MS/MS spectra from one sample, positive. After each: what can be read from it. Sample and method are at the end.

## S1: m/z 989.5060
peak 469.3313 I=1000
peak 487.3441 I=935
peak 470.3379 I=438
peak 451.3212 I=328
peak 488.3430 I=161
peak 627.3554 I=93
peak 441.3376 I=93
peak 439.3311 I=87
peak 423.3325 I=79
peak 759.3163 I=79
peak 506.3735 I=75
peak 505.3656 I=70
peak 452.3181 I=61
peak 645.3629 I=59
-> Tentative composition C52H77O18+. Retention 5.1 min.
Assigned peaks: 423.3325 = C22H47O7+ | 441.3376 = C29H45O3+ | 451.3212 = C30H43O3+ | 469.3313 = C30H45O4+ | 487.3441 = C30H47O5+ | 505.3656 = C34H49O3+ | 759.3163 = C39H51O15+

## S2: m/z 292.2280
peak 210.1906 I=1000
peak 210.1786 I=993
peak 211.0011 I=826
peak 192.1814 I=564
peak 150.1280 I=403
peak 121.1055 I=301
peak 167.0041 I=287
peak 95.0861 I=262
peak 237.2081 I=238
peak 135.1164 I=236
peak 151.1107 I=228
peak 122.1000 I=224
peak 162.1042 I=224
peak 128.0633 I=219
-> Tentative composition C18H30NO2+. Retention 5.2 min.

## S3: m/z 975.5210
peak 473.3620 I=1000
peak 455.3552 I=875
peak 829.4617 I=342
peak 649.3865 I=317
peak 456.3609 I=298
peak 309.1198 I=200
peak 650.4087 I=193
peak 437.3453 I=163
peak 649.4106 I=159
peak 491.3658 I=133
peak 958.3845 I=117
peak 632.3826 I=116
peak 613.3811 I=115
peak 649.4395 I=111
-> Likely formula C48H78O20 ([M+H]+, ion C48H79O20+). Retention 5.4 min.
Possible structures for C48H78O20 [M+H]+ (probability): CC1OC(OC2C(OC3C(OC4CCC5(C)C(CCC6(C)C5CC=C5C7CC(C)(CO)C(O)C(O)C7(C)CCC56C)C4(C)CO)OC(C(=O)O)C(O)C3O)OC(CO)C(O)C2O)C(O)C(O)C1O 0.20 | none of these 0.80
Assigned peaks: 309.1198 = C12H21O9+ | 455.3552 = C30H47O3+ | 473.3620 = C30H49O4+ | 491.3658 = C37H47+ | 613.3811 = C29H57O13+ | 649.4106 = C33H61O12+ | 829.4617 = C42H69O16+

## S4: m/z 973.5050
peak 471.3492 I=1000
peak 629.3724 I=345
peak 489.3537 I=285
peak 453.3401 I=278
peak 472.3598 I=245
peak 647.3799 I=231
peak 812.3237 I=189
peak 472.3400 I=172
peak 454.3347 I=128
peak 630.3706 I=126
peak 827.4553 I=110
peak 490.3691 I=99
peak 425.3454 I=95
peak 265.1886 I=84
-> Tentative composition C48H77O20+. Retention 5.6 min.
Possible structures for C48H76O20 [M+H]+ (probability): CC1OC(OC2C(O)C(OC3C(O)CC4(C)C(CCC5(C)C4CC=C4C6CC(C)(C)CCC6(C(=O)OC6OC(CO)C(O)C(O)C6O)CCC45C)C3(C)CO)OC(C(=O)O)C2O)C(O)C(O)C1O 0.13 | CC1OC(OC2C(OC3C(OC4CCC5(C)C(CCC6(C)C5CC=C5C7CC(C)(C(=O)O)CCC7(C)C(O)CC56C)C4(C)CO)OC(C(=O)O)C(O)C3O)OC(CO)C(O)C2O)C(O)C(O)C1O 0.09 | CC1OC(OC2C(O)C(CO)OC(OC3C(O)C(OC4C(O)CC5(C)C(CCC6(C)C5CC=C5C7CC(C)(C)CCC7(C(=O)O)CCC56C)C4(C)CO)OC(C(=O)O)C3O)C2O)C(O)C(O)C1O 0.06 | none of these 0.72
Assigned peaks: 425.3454 = C29H45O2+ | 471.3492 = C30H47O4+

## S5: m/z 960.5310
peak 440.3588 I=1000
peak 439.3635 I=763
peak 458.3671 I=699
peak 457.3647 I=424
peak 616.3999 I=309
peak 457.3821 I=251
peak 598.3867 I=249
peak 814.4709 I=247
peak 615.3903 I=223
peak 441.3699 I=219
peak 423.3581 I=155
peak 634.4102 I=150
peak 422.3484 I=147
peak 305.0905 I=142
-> Tentative composition C51H78NO16+. A better scan would help confirm this. Retention 5.9 min.
Assigned peaks: 422.3484 = C22H48NO6+ | 423.3581 = C30H47O+ | 457.3647 = C30H49O3+ | 457.3821 = C34H49+ | 458.3671 = C29H48NO3+ | 598.3867 = C39H52NO4+ | 814.4709 = C45H68NO12+

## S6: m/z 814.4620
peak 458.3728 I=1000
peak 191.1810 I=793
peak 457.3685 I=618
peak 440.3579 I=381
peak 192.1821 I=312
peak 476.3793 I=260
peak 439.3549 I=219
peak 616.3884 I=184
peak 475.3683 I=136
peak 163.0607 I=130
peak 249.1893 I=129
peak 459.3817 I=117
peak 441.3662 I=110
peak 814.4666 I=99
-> Tentative composition C42H69O15+. The selected precursor is its M+1 isotope peak. Retention 6.2 min.

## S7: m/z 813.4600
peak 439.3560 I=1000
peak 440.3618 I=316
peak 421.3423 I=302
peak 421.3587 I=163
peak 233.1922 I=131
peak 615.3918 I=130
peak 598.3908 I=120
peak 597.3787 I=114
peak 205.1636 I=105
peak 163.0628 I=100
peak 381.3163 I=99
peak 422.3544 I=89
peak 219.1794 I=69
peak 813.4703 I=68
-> Tentative composition C42H69O15+. Retention 6.5 min.
Assigned peaks: 233.1922 = C16H25O+ | 381.3163 = C27H41O+ | 421.3423 = C30H45O+ | 439.3560 = C30H47O2+ | 597.3787 = C29H57O12+ | 813.4703 = precursor

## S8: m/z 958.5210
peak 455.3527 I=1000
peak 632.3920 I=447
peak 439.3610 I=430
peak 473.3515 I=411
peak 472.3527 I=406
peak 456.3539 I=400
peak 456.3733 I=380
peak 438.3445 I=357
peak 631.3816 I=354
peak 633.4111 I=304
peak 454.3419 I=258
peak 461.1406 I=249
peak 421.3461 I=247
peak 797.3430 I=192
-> Tentative composition C51H76NO16+. Retention 6.6 min.
Assigned peaks: 421.3461 = C30H45O+ | 438.3445 = C22H48NO7+ | 439.3610 = C30H47O2+ | 454.3419 = C22H48NO8+ | 455.3527 = C30H47O3+ | 631.3816 = C36H55O9+ | 632.3920 = C39H54NO6+

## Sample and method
Source given for the study: cover crops
Preparation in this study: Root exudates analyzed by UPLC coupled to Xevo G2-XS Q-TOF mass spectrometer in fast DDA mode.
Sample metadata: material: root exudate
Study: CoverCrop RootExudates LCMS/MS DDA
Keywords: cover crops
Repository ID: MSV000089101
